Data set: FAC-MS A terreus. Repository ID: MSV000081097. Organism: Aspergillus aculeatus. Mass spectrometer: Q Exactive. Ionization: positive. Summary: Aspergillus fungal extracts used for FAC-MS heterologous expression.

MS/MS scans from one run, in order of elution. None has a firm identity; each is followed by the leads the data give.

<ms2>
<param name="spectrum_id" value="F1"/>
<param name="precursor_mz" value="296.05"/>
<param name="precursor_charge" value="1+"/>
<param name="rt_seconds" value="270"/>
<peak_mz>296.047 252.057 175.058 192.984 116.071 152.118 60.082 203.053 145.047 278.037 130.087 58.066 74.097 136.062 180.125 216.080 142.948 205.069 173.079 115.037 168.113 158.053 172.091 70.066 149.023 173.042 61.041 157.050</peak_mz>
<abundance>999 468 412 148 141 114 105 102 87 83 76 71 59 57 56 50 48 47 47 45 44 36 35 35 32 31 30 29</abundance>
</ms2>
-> Low-mass fragments fit 116.071 C5H10NO2+, 74.097 C4H12N+, 70.066 C4H8N+, 60.082 C3H10N+, 58.066 C3H8N+. Formula: undetermined. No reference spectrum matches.

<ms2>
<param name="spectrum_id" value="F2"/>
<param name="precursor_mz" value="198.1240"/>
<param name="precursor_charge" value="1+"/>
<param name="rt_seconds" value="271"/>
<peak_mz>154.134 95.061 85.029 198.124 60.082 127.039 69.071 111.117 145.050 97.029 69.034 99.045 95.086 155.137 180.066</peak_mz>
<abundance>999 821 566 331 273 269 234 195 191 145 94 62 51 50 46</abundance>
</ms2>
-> Low-mass fragments fit 154.134 C8H16N3+, 127.039 C6H7O3+, 99.045 C5H7O2+, 97.029 C5H5O2+, 95.086 C7H11+, 95.061 C5H7N2+, 85.029 C4H5O2+, 69.071 C5H9+, 69.034 C4H5O+, 60.082 C3H10N+. Formula: undetermined. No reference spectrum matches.

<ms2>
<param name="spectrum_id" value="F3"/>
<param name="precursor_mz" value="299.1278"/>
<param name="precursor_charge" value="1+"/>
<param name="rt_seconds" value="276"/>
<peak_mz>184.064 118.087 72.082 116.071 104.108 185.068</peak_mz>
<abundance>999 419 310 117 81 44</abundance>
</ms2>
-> Low-mass fragments fit 118.087 C5H12NO2+, 116.071 C5H10NO2+, 104.108 C5H14NO+, 72.082 C4H10N+. Formula: undetermined. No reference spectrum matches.
